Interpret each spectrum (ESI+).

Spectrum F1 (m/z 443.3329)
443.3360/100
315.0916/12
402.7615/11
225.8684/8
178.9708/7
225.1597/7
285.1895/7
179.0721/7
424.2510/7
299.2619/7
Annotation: Tentative composition C23H48NaO6+. This ion alone may not settle the call. RT 403 s.

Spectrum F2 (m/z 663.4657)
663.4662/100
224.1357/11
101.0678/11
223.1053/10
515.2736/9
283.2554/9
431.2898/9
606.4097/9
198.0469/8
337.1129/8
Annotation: Ion formula C33H68NaO11+; adduct and structure open. This ion alone may not settle the call. RT 404 s.

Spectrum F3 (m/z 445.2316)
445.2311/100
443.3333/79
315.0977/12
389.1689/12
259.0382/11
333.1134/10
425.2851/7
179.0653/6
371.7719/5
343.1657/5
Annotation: Tentative composition C20H39NaO7P+. This scan alone may not settle the call. RT 405 s.

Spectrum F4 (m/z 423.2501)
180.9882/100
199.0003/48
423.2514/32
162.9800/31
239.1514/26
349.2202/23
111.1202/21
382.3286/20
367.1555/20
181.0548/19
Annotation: Tentative composition C20H40O7P+. RT 405 s.

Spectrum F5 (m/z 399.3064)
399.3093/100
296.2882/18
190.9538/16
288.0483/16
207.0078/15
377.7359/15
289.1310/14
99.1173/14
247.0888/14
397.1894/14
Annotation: Tentative composition C21H44NaO5+. This ion alone may not settle the call. RT 405 s.

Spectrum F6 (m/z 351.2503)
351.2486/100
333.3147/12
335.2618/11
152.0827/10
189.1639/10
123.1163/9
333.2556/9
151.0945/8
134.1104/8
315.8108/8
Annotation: Ion formula C19H36NaO4+; adduct and structure open. This ion alone may not settle the call. RT 406 s.

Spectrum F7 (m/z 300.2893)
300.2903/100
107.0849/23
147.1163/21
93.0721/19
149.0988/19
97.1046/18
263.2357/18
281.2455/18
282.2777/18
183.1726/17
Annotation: Tentative composition C18H38NO2+. RT 407 s.

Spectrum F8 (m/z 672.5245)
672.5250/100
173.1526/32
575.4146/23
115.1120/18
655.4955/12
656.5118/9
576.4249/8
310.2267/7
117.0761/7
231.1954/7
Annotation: Tentative composition C34H74NO11+. This ion alone may not settle the call. RT 408 s.

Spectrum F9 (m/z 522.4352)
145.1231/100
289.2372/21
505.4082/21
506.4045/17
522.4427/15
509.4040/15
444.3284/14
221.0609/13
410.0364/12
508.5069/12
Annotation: [M+NH4]+ of C28H56O7; best candidate, uncertain: 1,6,11,16,21,26,31-heptaoxacyclopentatriacontane, C1CCOCCCCOCCCCOCCCCOCCCCOCCCCOCCCCOC1. This scan alone may not settle the call. Confidence 0.58. RT 411 s.
Fragment ions: m/z 145.1231 C8H17O2+ | m/z 289.2372 C16H33O4+ | m/z 505.4082 C28H57O7+ (NH3 lost) | m/z 506.4045 C27H56NO7+ (CH4 lost) | m/z 522.4427 C28H60NO7+ (precursor)
Ranked candidates for C28H56O7 [M+NH4]+: 58% 1,6,11,16,21,26,31-heptaoxacyclopentatriacontane, C1CCOCCCCOCCCCOCCCCOCCCCOCCCCOCCCCOC1 | 42% none of these

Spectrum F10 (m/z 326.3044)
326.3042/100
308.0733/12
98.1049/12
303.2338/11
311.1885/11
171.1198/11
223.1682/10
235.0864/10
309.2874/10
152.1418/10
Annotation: Tentative composition C20H40NO2+. RT 418 s.

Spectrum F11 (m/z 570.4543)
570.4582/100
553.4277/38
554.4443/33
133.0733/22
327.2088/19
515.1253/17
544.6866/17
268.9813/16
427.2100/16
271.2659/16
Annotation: Ion formula C29H64NO9+; adduct and structure open. This scan alone may not settle the call. RT 418 s.

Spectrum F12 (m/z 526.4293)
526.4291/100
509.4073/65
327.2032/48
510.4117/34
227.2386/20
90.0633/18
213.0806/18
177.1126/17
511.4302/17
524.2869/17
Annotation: Tentative composition C27H60NO8+. This scan alone may not settle the call. RT 419 s.

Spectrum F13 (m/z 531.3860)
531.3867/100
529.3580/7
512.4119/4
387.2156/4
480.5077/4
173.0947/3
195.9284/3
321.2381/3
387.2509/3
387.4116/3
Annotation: Tentative composition C27H56NaO8+. This ion alone may not settle the call. RT 419 s.

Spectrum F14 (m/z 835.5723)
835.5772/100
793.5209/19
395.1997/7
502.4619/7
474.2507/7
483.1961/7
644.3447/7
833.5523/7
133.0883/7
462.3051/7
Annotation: Precursor loses C3H6 to 793.5209. RT 419 s.

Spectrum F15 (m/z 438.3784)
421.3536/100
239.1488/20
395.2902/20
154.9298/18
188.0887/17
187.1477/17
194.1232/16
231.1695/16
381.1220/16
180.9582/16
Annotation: Ion formula C23H52NO6+; adduct and structure open. This scan alone may not settle the call. Some main peaks are unassigned, so the spectrum may be mixed. RT 421 s.

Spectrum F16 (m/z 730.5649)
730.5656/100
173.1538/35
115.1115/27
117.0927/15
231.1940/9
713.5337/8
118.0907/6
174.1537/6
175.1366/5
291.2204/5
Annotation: Likely formula C37H76O12 ([M+NH4]+, ion C37H80NO12+). Class: Organooxygen compounds. This scan alone may not settle the call. Confidence 0.75. RT 423 s.
Fragment ions: m/z 115.1115 C7H15O+ | m/z 117.0927 C6H13O2+ | m/z 173.1538 C10H21O2+ | m/z 231.1940 C13H27O3+ | m/z 713.5337 C37H77O12+ (NH3 lost) | m/z 730.5656 C37H80NO12+ (precursor)
Ranked candidates for C37H76O12 [M+NH4]+: 17% CCCCOCC(C)OCC(C)OCC(C)OCC(C)OCC(C)OCC(C)OCC(C)OCC(C)OCC(C)OCC(C)OCC(C)O | 7% CCCCOC(C)COC(C)COC(C)COC(C)COC(C)COC(C)COC(C)COC(C)COC(C)COC(C)COC(C)CO | 76% none of these

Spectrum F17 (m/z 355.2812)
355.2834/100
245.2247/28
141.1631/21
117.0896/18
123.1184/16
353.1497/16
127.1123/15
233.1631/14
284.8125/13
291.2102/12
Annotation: A weak lead: MG 18:2, C21H38O4, [M+H]+. Confidence 0.63. RT 424 s.
Fragment ions: m/z 117.0896 C6H13O2+ | m/z 123.1184 C9H15+ | m/z 127.1123 C8H15O+ | m/z 141.1631 C10H21+ | m/z 245.2247 C18H29+ | m/z 355.2834 C21H39O4+ (precursor)

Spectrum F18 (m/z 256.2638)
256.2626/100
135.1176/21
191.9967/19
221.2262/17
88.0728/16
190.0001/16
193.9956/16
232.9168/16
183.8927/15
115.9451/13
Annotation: Tentative composition C16H34NO+. RT 425 s.

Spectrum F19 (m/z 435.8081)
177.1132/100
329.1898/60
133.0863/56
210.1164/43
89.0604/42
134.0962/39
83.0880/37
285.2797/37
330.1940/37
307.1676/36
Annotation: Small ions: 89.0604 C4H9O2+. Often a marker: 89.0604 (polyethylene glycol unit); isomers are possible. RT 431 s.

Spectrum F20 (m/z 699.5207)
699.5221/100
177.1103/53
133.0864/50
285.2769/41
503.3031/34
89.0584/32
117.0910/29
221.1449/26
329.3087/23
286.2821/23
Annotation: Tentative composition C36H75O12+. This scan alone may not settle the call. Confidence 0.72. RT 434 s.
Fragment ions: m/z 89.0584 C4H9O2+ | m/z 117.0910 C6H13O2+ | m/z 133.0864 C6H13O3+ | m/z 177.1103 C8H17O4+ | m/z 285.2769 C18H37O2+ | m/z 329.3087 C20H41O3+ | m/z 503.3031 C22H47O12+ | m/z 699.5221 C36H75O12+ (precursor)
Ranked candidates for C36H74O12 [M+H]+: 13% CCCCCCCCCCCCCCOCCOCCOCCOCCOCCOCCOCCOCCOCCOCCOCCO | 87% none of these

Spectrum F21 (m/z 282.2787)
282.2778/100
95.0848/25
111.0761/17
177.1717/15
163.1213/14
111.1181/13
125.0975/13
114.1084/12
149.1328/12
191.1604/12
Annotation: Tentative composition C18H36NO+. RT 434 s.

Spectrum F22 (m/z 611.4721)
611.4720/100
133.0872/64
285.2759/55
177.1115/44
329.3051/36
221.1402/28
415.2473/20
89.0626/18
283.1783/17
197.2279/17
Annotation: Likely formula C32H66O10 ([M+H]+, ion C32H67O10+). Confidence 0.75. RT 437 s.
Fragment ions: m/z 133.0872 C6H13O3+ | m/z 177.1115 C8H17O4+ | m/z 197.2279 C14H29+ | m/z 221.1402 C10H21O5+ | m/z 283.1783 C12H27O7+ | m/z 285.2759 C18H37O2+ | m/z 329.3051 C20H41O3+ | m/z 611.4720 C32H67O10+ (precursor)
Ranked candidates for C32H66O10 [M+H]+: 38% CCCCCCCCCCCCCCOCCOCCOCCOCCOCCOCCOCCOCCOCCO | 11% CC(C)(C)OCCCCCCCCCCCCOCCOCCOCCOCCOCCOCCOCCOCCO | 4% CCCCCCCCCCCCOCCCCOCCOCCOCCOCCOCCOCCOCCOCCO | 4% CCCCCCCCCCCCOCCC(C)OCCOCCOCCOCCOCCOCCOCCOCCO | 43% none of these

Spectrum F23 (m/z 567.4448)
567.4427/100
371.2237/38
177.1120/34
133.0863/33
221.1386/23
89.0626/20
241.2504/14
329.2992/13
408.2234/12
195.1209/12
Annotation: Tentative composition C30H63O9+. This scan alone may not settle the call. RT 439 s.

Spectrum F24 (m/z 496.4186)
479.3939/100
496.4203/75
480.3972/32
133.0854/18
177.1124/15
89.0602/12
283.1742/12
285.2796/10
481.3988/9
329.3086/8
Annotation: Tentatively 3,6,9,12,15,18-Hexaoxadotriacontan-1-ol, CCCCCCCCCCCCCCOCCOCCOCCOCCOCCOCCO or a related isomer (C26H54O7, [M+NH4]+). Class: Organooxygen compounds. Confidence 0.65. RT 440 s.
Fragment ions: m/z 283.1742 C12H27O7+ | m/z 479.3939 C26H55O7+ (NH3 lost) | m/z 496.4203 C26H58NO7+ (precursor)
Ranked candidates for C26H54O7 [M+NH4]+: 65% 3,6,9,12,15,18-Hexaoxadotriacontan-1-ol, CCCCCCCCCCCCCCOCCOCCOCCOCCOCCOCCO | 35% none of these

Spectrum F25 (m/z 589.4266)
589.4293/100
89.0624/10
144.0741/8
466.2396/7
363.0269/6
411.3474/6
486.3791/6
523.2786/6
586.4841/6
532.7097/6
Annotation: Tentative composition C30H62NaO9+. This ion alone may not settle the call. RT 440 s.

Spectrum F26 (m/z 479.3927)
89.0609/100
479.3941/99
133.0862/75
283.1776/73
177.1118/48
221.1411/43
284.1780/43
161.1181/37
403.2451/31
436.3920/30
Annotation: Tentative composition C26H55O7+. Confidence 0.60. RT 441 s.
Fragment ions: m/z 161.1181 C8H17O3+ | m/z 283.1776 C12H27O7+ | m/z 479.3941 C26H55O7+ (precursor)
Ranked candidates for C26H54O7 [M+H]+: 38% 3,6,9,12,15,18-Hexaoxadotriacontan-1-ol, CCCCCCCCCCCCCCOCCOCCOCCOCCOCCOCCO | 5% CCCCCCCCCCOCCOCCOCCOCCOCCOCCCCCCO | 4% CCCCCCCCCCCCCCC(O)COCCOCCOCCOCCOCCO | 53% none of these

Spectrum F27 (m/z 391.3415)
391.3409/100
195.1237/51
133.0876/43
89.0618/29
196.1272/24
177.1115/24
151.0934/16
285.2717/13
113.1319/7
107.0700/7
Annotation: Likely formula C22H46O5 ([M+H]+, ion C22H47O5+). This scan alone may not settle the call. Confidence 0.82. RT 442 s.
Fragment ions: m/z 107.0700 C4H11O3+ | m/z 113.1319 C8H17+ | m/z 195.1237 C8H19O5+ | m/z 391.3409 C22H47O5+ (precursor)
Ranked candidates for C22H46O5 [M+H]+: 31% 2-[2-[2-(2-tetradecoxyethoxy)ethoxy]ethoxy]ethanol, CCCCCCCCCCCCCCOCCOCCOCCOCCO | 4% 2-[2-[2-(2-tetradecan-6-yloxyethoxy)ethoxy]ethoxy]ethanol, CCCCCCCCC(CCCCC)OCCOCCOCCOCCO | 4% 1-[2-[2-[2-(2-heptoxyethoxy)ethoxy]ethoxy]ethoxy]heptane, CCCCCCCOCCOCCOCCOCCOCCCCCCC | 4% 1-[2-[2-[2-(2-hexoxyethoxy)ethoxy]ethoxy]ethoxy]octane, CCCCCCCCOCCOCCOCCOCCOCCCCCC | 4% 2-[2-[2-(2-tetradecan-7-yloxyethoxy)ethoxy]ethoxy]ethanol, CCCCCCCC(CCCCCC)OCCOCCOCCOCCO | 53% none of these

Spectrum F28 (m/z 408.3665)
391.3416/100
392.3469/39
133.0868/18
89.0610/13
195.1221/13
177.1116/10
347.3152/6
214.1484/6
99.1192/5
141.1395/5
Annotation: Tentatively 2-[2-[2-(2-tetradecoxyethoxy)ethoxy]ethoxy]ethanol, CCCCCCCCCCCCCCOCCOCCOCCOCCO or a related isomer (C22H46O5, [M+NH4]+). Confidence 0.59. RT 443 s.
Fragment ions: m/z 195.1221 C8H19O5+ | m/z 347.3152 C20H43O4+ (C2H7NO lost) | m/z 391.3416 C22H47O5+ (NH3 lost)
Ranked candidates for C22H46O5 [M+NH4]+: 59% 2-[2-[2-(2-tetradecoxyethoxy)ethoxy]ethoxy]ethanol, CCCCCCCCCCCCCCOCCOCCOCCOCCO | 41% none of these

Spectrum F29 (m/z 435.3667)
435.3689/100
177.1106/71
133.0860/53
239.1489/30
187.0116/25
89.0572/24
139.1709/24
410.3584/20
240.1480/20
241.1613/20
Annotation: Likely formula C24H50O6 ([M+H]+, ion C24H51O6+). RT 443 s.

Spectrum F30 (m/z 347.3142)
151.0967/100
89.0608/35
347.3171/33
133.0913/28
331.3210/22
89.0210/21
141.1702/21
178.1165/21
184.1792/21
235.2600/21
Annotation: Tentative composition C20H43O4+. This scan alone may not settle the call. RT 444 s.

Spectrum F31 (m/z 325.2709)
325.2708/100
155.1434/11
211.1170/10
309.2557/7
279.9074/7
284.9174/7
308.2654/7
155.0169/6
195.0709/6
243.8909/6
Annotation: Ion formula C18H38NaO3+; adduct and structure open. This ion alone may not settle the call. RT 445 s.

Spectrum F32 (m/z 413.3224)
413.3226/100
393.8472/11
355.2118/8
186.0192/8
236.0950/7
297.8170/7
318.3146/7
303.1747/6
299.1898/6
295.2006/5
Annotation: Tentative composition C22H46NaO5+. This ion alone may not settle the call. RT 445 s.

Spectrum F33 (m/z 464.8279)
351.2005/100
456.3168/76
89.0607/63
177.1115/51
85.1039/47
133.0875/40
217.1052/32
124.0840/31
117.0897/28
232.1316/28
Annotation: Small ions: 89.0607 C4H9O2+. Often a marker: 89.0607 (polyethylene glycol unit); isomers are possible. RT 447 s.

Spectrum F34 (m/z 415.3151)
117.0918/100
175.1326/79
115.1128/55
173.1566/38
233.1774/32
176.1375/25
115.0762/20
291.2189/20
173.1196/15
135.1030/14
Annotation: Unassigned. RT 454 s.

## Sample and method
Species: Homo sapiens
MS platform: maXis
Preparation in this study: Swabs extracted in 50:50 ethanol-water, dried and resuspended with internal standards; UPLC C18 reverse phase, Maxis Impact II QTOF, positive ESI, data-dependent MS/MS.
Time: Week 10
Material: skin swab, armpit
Clinical group: healthy
Method: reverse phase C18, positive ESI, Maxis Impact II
Title: Lululemon clothes study
